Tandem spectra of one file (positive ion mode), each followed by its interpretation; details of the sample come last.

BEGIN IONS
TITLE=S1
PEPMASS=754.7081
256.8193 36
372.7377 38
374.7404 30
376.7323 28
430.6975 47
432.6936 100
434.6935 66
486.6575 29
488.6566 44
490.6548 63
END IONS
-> Unknown. Elutes at 10.1 min.

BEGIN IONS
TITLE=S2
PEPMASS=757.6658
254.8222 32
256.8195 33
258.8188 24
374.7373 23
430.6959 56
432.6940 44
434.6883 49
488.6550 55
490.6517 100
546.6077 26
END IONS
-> Best ion formula, uncertain: C47H90NaO5+. This ion alone may not settle the call. Much of the strong signal is not assigned to this ion. Elutes at 10.6 min.

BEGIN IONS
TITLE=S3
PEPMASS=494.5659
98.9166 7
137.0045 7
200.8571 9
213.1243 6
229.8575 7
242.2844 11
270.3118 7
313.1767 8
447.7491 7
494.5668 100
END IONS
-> Best ion formula, uncertain: C34H72N+. Elutes at 10.4 min.

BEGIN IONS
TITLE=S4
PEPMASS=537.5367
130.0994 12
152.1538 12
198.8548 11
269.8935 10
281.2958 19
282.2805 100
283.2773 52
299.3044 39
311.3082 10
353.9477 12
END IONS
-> Ion C34H69N2O2+, likely [M+H]+ of C34H68N2O2; structure open. Class: Fatty Acyls. Elutes at 12.2 min.
Annotated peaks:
- 281.2958 C18H37N2+
- 282.2805 C18H36NO+
- 299.3044 C18H39N2O+
- 311.3082 C19H39N2O+
Chance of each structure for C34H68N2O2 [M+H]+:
- N-[2-(hexadecanoylamino)ethyl]hexadecanamide, CCCCCCCCCCCCCCCC(=O)NCCNC(=O)CCCCCCCCCCCCCCC: 38%
- 2-hexyl-N-[2-(2-hexyldecanoylamino)ethyl]decanamide, CCCCCCCCC(CCCCCC)C(=O)NCCNC(=O)C(CCCCCC)CCCCCCCC: 4%
- something else: 58%

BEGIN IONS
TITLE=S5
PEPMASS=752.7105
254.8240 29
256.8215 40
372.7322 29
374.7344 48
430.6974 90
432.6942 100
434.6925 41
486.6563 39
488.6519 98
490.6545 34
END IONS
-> Best ion formula, uncertain: C47H94NO5+. Much of the strong signal is not assigned to this ion. Elutes at 11.6 min.

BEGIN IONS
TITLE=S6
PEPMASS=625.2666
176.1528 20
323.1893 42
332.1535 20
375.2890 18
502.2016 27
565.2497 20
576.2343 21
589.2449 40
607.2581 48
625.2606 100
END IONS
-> Best ion formula, uncertain: C35H37N4O7+. Elutes at 7.5 min.
Annotated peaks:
- 323.1893 C19H23N4O+
- 502.2016 C33H28NO4+
- 589.2449 C35H33N4O5+ (loss of 2 H2O)
- 607.2581 C35H35N4O6+ (loss of H2O)
- 625.2606 precursor

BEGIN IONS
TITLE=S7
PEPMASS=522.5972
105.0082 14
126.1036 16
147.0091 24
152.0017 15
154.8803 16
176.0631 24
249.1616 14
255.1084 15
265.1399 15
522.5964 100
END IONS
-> Best ion formula, uncertain: C36H76N+. Much of the strong signal is not assigned to this ion. Elutes at 11.0 min.

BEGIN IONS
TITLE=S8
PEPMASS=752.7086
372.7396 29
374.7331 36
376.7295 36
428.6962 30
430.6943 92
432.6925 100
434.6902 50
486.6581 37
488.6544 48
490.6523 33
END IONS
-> Best ion formula, uncertain: C47H94NO5+. This scan alone may not settle the call. Much of the strong signal is not assigned to this ion. Elutes at 10.6 min.

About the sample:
Species: Porites
MS platform: maXis
Study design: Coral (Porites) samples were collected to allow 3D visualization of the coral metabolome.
Material: coral tissue
Dataset: 3D Coral Metabolomics
Tags: coral
MassIVE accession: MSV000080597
